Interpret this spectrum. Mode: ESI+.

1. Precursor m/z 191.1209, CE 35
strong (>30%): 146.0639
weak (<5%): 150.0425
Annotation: Ion formula probably C8H19N2OS+. Elutes at 869 s.
Peak formulas, by exact mass: 146.0639 C6H12NOS+ (C2H7N lost)
Candidates for C8H18N2OS [M+H]+, with the chance of each: prothiocarb, CCSC(=O)NCCCN(C)C (42%) | other (58%)

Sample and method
Source given for the study: Brassica oleracea var. capitata
Acquired on: LTQ-FT (Thermo Fisher Scientific)
Sample metadata: organism: Brassica oleracea var. capitata; tissue: leaf; cultivar: Teruyoshi
Study: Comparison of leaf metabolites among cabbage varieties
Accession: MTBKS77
